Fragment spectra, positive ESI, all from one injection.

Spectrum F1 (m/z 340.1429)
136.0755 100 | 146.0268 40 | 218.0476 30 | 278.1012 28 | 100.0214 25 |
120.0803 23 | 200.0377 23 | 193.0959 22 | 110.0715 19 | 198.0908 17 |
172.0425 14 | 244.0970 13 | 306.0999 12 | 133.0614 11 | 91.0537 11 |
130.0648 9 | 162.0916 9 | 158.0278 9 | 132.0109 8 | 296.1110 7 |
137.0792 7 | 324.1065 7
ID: Low-mass fragments fit 136.0755 C8H10NO+, 130.0648 C9H8N+, 120.0803 C8H10N+, 110.0715 C5H8N3+, 91.0537 C7H7+. Possible markers: 136.0755 (tyrosine immonium), 120.0803 (phenylalanine immonium), 110.0715 (histidine immonium). RT = 28 s

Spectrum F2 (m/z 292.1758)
200.1283 100 <C10H18NO3+ (C3H8O3 lost)> | 182.1164 33 <C10H16NO2+> | 256.1542 31 <C13H22NO4+ (2 H2O lost)> | 131.0568 14 | 201.1315 13 |
274.1654 11 <C13H24NO5+ (H2O lost)> | 147.0438 10 <C9H7O2+> | 218.1027 10 <C9H16NO5+ (C4H10O lost)> | 128.1078 9 <C7H14NO+> | 87.0303 8 |
164.1071 8 <C10H14NO+> | 116.0707 7 <C5H10NO2+> | 177.0550 6 | 99.0447 6 <C5H7O2+> | 108.0442 6 <C6H6NO+> |
114.0556 6 <C5H8NO2+> | 144.0632 5 | 158.0791 5 | 126.0519 4 | 218.1390 4 <C10H20NO4+ (C3H6O2 lost)> |
86.0962 4 <C5H12N+> | 160.1319 4
ID: Likely formula C13H25NO6 ([M+H]+, ion C13H26NO6+). (p = 0.72). RT = 154 s

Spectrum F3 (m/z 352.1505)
159.0766 100 <C6H11N2O3+> | 120.0803 91 <C8H10N+> | 166.0859 54 <C9H12NO2+> | 141.0652 27 <C6H9N2O2+> | 114.0544 21 <C5H8NO2+> |
99.0548 15 <C4H7N2O+> | 121.0839 12 | 160.0762 9 <C10H10NO+> | 237.1207 8 | 136.0739 7 |
167.0218 7 | 88.0391 7 <C3H6NO2+> | 149.0087 7 <C4H5O6+> | 167.0893 6 | 124.0381 6 |
163.0378 5 | 149.0634 5 | 142.0556 4 | 131.0493 4 <C9H7O+>
ID: [M+H]+ of C16H21N3O6; probably Asp-Ala-Phe, CC(NC(=O)C(N)CC(=O)O)C(=O)NC(Cc1ccccc1)C(=O)O or a near isomer. (p = 0.74). RT = 95 s.
Candidates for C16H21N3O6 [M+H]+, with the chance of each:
  Asp-Ala-Phe, CC(NC(=O)C(N)CC(=O)O)C(=O)NC(Cc1ccccc1)C(=O)O, p=0.74
  other, p=0.26

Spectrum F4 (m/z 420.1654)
165.0546 100 <C9H9O3+> | 317.1021 57 <C17H17O6+> | 149.0735 39 | 149.0128 28 | 123.0432 22 <C7H7O2+> |
293.1182 20 | 131.0015 18 | 405.1669 17 | 207.0670 11 <C14H9NO+•> | 120.0799 11 |
147.0418 11 | 136.0775 10 | 166.0584 10 | 127.0406 10 | 180.0645 10 <C9H10NO3+> |
318.1112 9 <C20H16NO3+> | 167.0233 8 | 126.0568 7 | 177.0531 6 | 202.1071 6 <C9H16NO4+> |
103.0387 6 <C4H7O3+> | 261.1255 6
ID: Ion formula probably C21H26NO8+. This scan alone may not settle the call. (p = 0.89). RT = 165 s

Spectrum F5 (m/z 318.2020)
86.0968 100 <C5H12N+> | 143.1179 67 <C7H15N2O+> | 185.1648 29 <C10H21N2O+> | 217.1179 19 <C9H17N2O4+> | 120.0802 16 <C8H10N+> |
173.1288 15 <C8H17N2O2+> | 148.0598 13 <C5H10NO4+> | 130.0492 12 <C5H8NO3+> | 157.1336 12 <C8H17N2O+> | 72.0815 11 <C4H10N+> |
197.1286 11 <C10H17N2O2+> | 196.1440 10 <C10H18N3O+> | 102.0549 10 <C4H8NO2+> | 84.0447 9 <C4H6NO+> | 200.1284 7 <C10H18NO3+> |
156.1391 7 <C9H18NO+> | 70.0650 7 <C4H8N+> | 205.1178 7 <C8H17N2O4+> | 144.1210 7 | 129.0641 6 |
116.0698 6 <C5H10NO2+> | 87.0992 6
ID: Likely formula C14H27N3O5 ([M+H]+, ion C14H28N3O5+). This scan alone may not settle the call. (p = 0.73). RT = 30 s.
Candidates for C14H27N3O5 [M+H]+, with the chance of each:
  Leu-Val-Ser, CC(C)CC(N)C(=O)NC(C(=O)NC(CO)C(=O)O)C(C)C, p=0.16
  Leu-Ser-Val, CC(C)CC(N)C(=O)NC(CO)C(=O)NC(C(=O)O)C(C)C, p=0.07
  Ser-Leu-Val, CC(C)CC(NC(=O)C(N)CO)C(=O)NC(C(=O)O)C(C)C, p=0.04
  Val-Leu-Ser, CC(C)CC(NC(=O)C(N)C(C)C)C(=O)NC(CO)C(=O)O, p=0.04
  Ile-Val-Ser, CCC(C)C(N)C(=O)NC(C(=O)NC(CO)C(=O)O)C(C)C, p=0.04
  other, p=0.65

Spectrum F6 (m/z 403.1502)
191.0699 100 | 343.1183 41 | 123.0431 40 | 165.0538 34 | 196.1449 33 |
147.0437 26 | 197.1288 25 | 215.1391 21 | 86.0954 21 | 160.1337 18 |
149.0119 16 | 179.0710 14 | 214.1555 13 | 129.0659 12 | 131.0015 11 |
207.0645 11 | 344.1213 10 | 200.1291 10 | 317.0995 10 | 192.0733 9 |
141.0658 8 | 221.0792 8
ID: Low-mass fragments fit 141.0658 C6H9N2O2+, 129.0659 C5H9N2O2+. RT = 230 s

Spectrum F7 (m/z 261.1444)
84.0447 100 <C4H6NO+> | 86.0959 51 <C5H12N+> | 132.1015 34 <C6H14NO2+> | 197.1290 30 <C10H17N2O2+ (CH2O2 + H2O lost)> | 102.0553 28 <C4H8NO2+> |
149.0133 27 | 114.0901 20 | 167.0213 19 | 189.0110 13 | 131.0013 11 |
84.0822 11 | 243.1353 11 | 214.1439 11 | 140.0692 10 | 87.1004 10 |
207.0153 10 | 128.0713 9 <C6H10NO2+> | 107.0501 8 | 192.0674 7 | 146.0598 7 <C9H8NO+> |
184.9962 5 | 215.1397 5 <C10H19N2O3+ (CH2O2 lost)>
ID: Likely formula C11H20N2O5 ([M+H]+, ion C11H21N2O5+). Class: Carboxylic acids and derivatives. This scan alone may not settle the call. (p = 0.76). RT = 43 s.
Candidates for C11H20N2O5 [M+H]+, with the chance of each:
  Glu-Leu, CC(C)CC(NC(=O)C(N)CCC(=O)O)C(=O)O, p=0.09
  gamma-Glu-Ile, CCC(C)C(NC(=O)CCC(N)C(=O)O)C(=O)O, p=0.08
  2-[[(4S)-4-amino-4-carboxybutanoyl]amino]hexanoic acid, CCCCC(NC(=O)CCC(N)C(=O)O)C(=O)O, p=0.04
  gamma-Glutamylleucine, CC(C)CC(NC(=O)CCC(N)C(=O)O)C(=O)O, p=0.03
  other, p=0.76

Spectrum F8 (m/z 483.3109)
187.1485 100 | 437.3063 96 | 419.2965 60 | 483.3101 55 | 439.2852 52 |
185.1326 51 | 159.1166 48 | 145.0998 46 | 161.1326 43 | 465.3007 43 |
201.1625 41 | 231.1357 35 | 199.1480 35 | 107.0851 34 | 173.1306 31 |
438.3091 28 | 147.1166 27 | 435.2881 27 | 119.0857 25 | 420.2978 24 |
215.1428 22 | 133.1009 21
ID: Ion formula C30H43O5+; adduct and structure open. RT = 254 s

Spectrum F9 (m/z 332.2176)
86.0968 100 <C5H12N+> | 152.0705 29 <C8H10NO2+> | 102.0549 27 <C4H8NO2+> | 199.1810 23 <C11H23N2O+> | 116.0698 21 <C5H10NO2+> |
217.1176 20 <C9H17N2O4+> | 130.0861 18 <C6H12NO2+> | 173.0936 18 <C10H11N3+•> | 198.0763 17 | 132.1020 17 <C6H14NO2+> |
84.0460 14 | 149.0597 14 <C9H9O2+> | 155.0826 12 | 197.1281 11 <C10H17N2O2+> | 187.1451 10 |
243.1330 10 <C11H19N2O4+ (C4H11NO lost)> | 219.1320 9 | 149.0130 7 | 152.1065 7 <C9H14NO+> | 157.0963 7 <C7H13N2O2+> |
169.0956 7 | 72.0806 6 <C4H10N+>
ID: Ion formula probably C15H30N3O5+. (p = 0.78). RT = 69 s

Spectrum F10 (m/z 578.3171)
261.1237 100 <C14H17N2O3+> | 211.1438 68 <C11H19N2O2+> | 233.1285 57 <C13H17N2O2+> | 183.1488 56 <C10H19N2O+> | 136.0760 51 <C8H10NO+> |
374.2083 41 <C22H30O5+•> | 578.3214 41 <C28H44N5O8+ (precursor)> | 417.2224 39 <C19H33N2O8+> | 415.2538 22 <C19H35N4O6+> | 473.2787 20 |
310.2121 18 <C16H28N3O3+> | 86.0975 15 | 213.1597 13 <C11H21N2O2+> | 205.1196 13 | 185.1658 13 |
262.1262 13 | 212.1486 12 | 354.1924 12 <C19H24N5O2+> | 234.1312 11 | 280.1554 11 <C16H18N5+> |
375.2110 10 | 184.1528 8
ID: Likely formula C28H43N5O8 ([M+H]+, ion C28H44N5O8+). (p = 0.85). RT = 180 s

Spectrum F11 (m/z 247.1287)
86.0971 100 <C5H12N+> | 141.1021 75 <C7H13N2O+> | 88.0394 54 <C3H6NO2+> | 113.1070 45 <C6H13N2+> | 110.0231 37 <C5H4NO2+> |
132.0999 28 | 201.1236 21 <C9H17N2O3+ (CH2O2 lost)> | 166.0878 16 | 138.0915 11 <C8H12NO+> | 124.0366 11 |
104.0530 11 | 156.1031 10 | 98.0247 10 | 70.0284 8 <C3H4NO+> | 184.0974 8 <C9H14NO3+ (CH5NO2 lost)> |
142.0877 7 | 85.0400 7 <C3H5N2O+> | 212.0953 5 | 155.1175 5 <C8H15N2O+ (C2H4O4 lost)> | 96.0465 5 |
169.0966 5 <C8H13N2O2+ (C2H6O3 lost)> | 72.0813 5 <C4H10N+>
ID: Tentatively aspartylleucine, CC(C)CC(NC(=O)C(N)CC(=O)O)C(=O)O or a related isomer (C10H18N2O5, [M+H]+). Class: Carboxylic acids and derivatives. (p = 0.63). RT = 41 s.
Candidates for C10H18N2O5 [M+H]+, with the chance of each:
  aspartylleucine, CC(C)CC(NC(=O)C(N)CC(=O)O)C(=O)O, p=0.63
  Asp-Ile, CCC(C)C(NC(=O)C(N)CC(=O)O)C(=O)O, p=0.08
  other, p=0.29

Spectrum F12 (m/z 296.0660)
104.1072 100 <C5H14NO+ choline> | 86.0963 34 <C5H12N+> | 210.9723 16 | 236.9920 15 <C5H11KO6P+ (C3H9N lost)> | 296.0641 13 <C8H20KNO6P+ (precursor)> |
208.9738 13 | 124.9238 9 | 105.1084 9 | 182.0566 7 | 129.0305 6 |
212.8537 6 | 156.0379 6 | 205.0738 6 | 157.0340 5 | 193.1102 5 |
209.9761 5
ID: [M+K]+ of C8H20NO6P, probably Glycero-3-phosphocholine, C[N+](C)(C)CCOP(=O)([O-])OCC(O)CO. This scan alone may not settle the call. (p = 0.81). RT = 15 s.
Candidates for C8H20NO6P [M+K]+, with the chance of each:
  Glycero-3-phosphocholine, C[N+](C)(C)CCOP(=O)([O-])OCC(O)CO, p=0.81
  other, p=0.19

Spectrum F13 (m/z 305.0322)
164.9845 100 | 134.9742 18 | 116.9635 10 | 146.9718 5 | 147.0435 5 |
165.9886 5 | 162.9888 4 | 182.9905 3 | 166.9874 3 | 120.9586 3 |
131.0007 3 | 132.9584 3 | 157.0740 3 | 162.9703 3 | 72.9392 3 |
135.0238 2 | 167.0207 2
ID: Reads as inorganic or metal-containing ion. (p = 0.80). RT = 120 s

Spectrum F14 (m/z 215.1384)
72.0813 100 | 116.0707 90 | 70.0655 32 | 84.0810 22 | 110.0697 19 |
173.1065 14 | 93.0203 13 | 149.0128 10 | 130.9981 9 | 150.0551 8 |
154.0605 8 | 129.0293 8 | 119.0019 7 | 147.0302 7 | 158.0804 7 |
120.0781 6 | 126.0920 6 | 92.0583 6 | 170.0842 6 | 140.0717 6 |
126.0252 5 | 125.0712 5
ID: Low-mass fragments fit 158.0804 C7H12NO3+, 125.0712 C6H9N2O+, 116.0707 C5H10NO2+, 84.0810 C5H10N+, 70.0655 C4H8N+. Possible markers: 84.0810 (lysine or pipecolate immonium), 70.0655 (proline immonium). RT = 27 s

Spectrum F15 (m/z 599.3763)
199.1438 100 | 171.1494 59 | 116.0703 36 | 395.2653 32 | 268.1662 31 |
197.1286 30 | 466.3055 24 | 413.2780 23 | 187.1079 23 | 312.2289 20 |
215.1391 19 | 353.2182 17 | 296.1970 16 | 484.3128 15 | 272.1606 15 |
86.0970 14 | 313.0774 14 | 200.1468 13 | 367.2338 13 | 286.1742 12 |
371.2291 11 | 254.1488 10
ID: Formula candidates: C28H51N6O8+ (92% of fragment height). Low-mass fragments fit 171.1494 C9H19N2O+, 116.0703 C5H10NO2+. RT = 188 s

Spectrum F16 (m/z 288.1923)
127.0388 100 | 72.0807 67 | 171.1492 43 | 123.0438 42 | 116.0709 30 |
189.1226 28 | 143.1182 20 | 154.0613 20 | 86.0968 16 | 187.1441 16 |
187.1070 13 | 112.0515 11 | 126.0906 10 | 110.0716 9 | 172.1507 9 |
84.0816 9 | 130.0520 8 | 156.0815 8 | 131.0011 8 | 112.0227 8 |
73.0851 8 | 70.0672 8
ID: Low-mass fragments fit 171.1492 C9H19N2O+, 143.1182 C7H15N2O+, 127.0388 C6H7O3+, 123.0438 C7H7O2+, 116.0709 C5H10NO2+, 110.0716 C5H8N3+, 86.0968 C5H12N+, 72.0807 C4H10N+. Possible markers: 86.0968 (leucine or isoleucine immonium). RT = 31 s

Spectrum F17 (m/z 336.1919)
143.1179 100 <C7H15N2O+> | 120.0809 53 <C8H10N+> | 72.0819 40 | 166.0859 23 <C9H12NO2+> | 159.0925 22 |
163.0391 14 <C9H7O3+> | 171.1097 7 | 145.0294 6 | 170.0608 6 | 132.0813 5 <C9H10N+> |
121.0842 5 | 144.1203 5 | 147.0435 5 <C9H7O2+> | 149.0143 4 | 265.1552 4 |
117.0345 3 | 264.0560 3 | 225.1036 3 | 120.0594 3 | 131.0015 3 |
135.0409 3 | 131.0470 3
ID: Tentatively Ala-Val-Phe, CC(N)C(=O)NC(C(=O)NC(Cc1ccccc1)C(=O)O)C(C)C or a related isomer (C17H25N3O4, [M+H]+). (p = 0.52). RT = 170 s.
Candidates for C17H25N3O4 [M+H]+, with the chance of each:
  Ala-Val-Phe, CC(N)C(=O)NC(C(=O)NC(Cc1ccccc1)C(=O)O)C(C)C, p=0.24
  Val-Ala-Phe, CC(NC(=O)C(N)C(C)C)C(=O)NC(Cc1ccccc1)C(=O)O, p=0.07
  other, p=0.69

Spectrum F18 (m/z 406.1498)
165.0549 100 <C9H9O3+> | 317.1013 44 <C17H17O6+ (C3H7NO2 lost)> | 123.0436 20 <C7H7O2+> | 147.0442 13 <C9H7O2+> | 120.0802 13 |
166.0582 11 | 207.0650 8 <C11H11O4+> | 204.0431 8 | 318.1048 7 | 222.0787 7 |
124.0863 6 | 153.0546 5 <C8H9O3+> | 129.1018 5 | 159.1159 5 <C12H15+> | 86.0970 4 |
230.1374 4 | 164.9852 4 | 195.0692 4 | 130.0858 3 | 177.0528 3 |
148.0466 3 | 136.0766 3
ID: Ion formula probably C20H24NO8+. (p = 0.81). RT = 154 s

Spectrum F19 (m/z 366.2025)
173.1284 100 <C8H17N2O2+> | 120.0805 32 <C8H10N+> | 86.0958 29 <C5H12N+> | 128.1069 17 <C7H14NO+> | 166.0857 13 <C9H12NO2+> |
149.0113 10 | 174.1336 8 | 136.0752 6 <C8H10NO+> | 110.0704 5 <C5H8N3+> | 253.1205 5 |
186.0918 5 <C12H12NO+> | 144.0860 5 | 131.0027 5 | 201.1250 5
ID: Tentatively Ser-Leu-Phe, CC(C)CC(NC(=O)C(N)CO)C(=O)NC(Cc1ccccc1)C(=O)O or a related isomer (C18H27N3O5, [M+H]+). (p = 0.53). RT = 192 s.
Candidates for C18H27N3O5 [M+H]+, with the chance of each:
  Ser-Leu-Phe, CC(C)CC(NC(=O)C(N)CO)C(=O)NC(Cc1ccccc1)C(=O)O, p=0.26
  Ser-Ile-Phe, CCC(C)C(NC(=O)C(N)CO)C(=O)NC(Cc1ccccc1)C(=O)O, p=0.07
  other, p=0.67

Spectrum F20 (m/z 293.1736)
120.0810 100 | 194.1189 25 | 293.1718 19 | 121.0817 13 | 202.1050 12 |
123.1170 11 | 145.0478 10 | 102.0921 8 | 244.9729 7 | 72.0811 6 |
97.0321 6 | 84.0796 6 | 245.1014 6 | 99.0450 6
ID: Low-mass fragments fit 123.1170 C9H15+, 120.0810 C8H10N+, 72.0811 C4H10N+. Possible markers: 120.0810 (phenylalanine immonium). RT = 217 s

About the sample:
Organism or sample type: Malus domestica
MS platform: maXis
Strain: Granny
Material: apple cider
Repository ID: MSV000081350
